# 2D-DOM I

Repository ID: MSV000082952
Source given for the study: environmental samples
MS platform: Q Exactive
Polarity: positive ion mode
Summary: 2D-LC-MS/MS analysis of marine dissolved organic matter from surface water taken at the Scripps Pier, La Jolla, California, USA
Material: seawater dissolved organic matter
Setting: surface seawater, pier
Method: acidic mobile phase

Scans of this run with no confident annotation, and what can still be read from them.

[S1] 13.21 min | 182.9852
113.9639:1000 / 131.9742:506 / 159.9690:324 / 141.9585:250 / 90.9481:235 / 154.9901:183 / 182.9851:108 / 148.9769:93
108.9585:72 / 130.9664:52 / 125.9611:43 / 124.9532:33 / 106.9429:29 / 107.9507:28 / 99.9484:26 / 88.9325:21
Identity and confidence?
Reads as iron adduct ion (FeC5H7N2O2+). (p = 0.91)

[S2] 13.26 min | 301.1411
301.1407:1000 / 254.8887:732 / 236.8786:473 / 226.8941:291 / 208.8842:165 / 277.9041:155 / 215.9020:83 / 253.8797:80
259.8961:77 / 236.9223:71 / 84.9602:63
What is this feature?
Composition C16H22NaO4+; not identified further. This ion alone may not settle the call. Some main peaks are unassigned, so the spectrum may be mixed.

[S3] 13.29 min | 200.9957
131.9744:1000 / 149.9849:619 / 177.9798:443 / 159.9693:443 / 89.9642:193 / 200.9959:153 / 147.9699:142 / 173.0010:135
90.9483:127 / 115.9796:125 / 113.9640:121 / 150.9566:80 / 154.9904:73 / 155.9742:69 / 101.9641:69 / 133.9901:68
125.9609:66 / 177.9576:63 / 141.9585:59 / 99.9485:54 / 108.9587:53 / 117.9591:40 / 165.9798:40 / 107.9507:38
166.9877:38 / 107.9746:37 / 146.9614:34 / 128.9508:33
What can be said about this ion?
Likely inorganic or metal-containing ion. (p = 0.80)

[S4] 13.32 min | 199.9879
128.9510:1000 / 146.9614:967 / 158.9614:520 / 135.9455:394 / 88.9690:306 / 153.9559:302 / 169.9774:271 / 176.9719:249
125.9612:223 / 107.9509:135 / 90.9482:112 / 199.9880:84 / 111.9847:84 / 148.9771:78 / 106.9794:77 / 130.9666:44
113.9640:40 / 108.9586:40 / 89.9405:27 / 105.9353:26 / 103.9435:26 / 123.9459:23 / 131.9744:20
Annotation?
Likely inorganic or metal-containing ion. (p = 0.80)

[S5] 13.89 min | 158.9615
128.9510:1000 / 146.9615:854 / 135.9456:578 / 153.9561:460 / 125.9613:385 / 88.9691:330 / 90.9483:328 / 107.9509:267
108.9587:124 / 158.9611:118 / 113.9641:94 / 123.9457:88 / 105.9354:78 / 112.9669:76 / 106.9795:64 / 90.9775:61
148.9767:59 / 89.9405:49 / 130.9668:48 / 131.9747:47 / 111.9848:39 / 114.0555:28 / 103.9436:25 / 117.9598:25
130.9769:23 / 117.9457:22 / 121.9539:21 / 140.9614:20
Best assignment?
Likely inorganic or metal-containing ion. (p = 0.80)

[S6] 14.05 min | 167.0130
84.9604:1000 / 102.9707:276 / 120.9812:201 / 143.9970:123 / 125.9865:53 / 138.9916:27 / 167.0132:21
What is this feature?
Likely inorganic or metal-containing ion. (p = 0.80)

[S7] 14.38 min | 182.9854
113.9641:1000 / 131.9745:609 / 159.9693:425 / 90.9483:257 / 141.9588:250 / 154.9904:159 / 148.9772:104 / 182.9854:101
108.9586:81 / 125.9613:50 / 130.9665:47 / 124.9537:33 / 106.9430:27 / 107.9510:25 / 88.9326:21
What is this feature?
Reads as iron adduct ion (FeC5H7N2O2+). (p = 0.91)

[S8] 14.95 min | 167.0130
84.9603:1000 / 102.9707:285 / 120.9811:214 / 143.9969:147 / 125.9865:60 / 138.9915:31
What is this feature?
Likely inorganic or metal-containing ion. (p = 0.80)
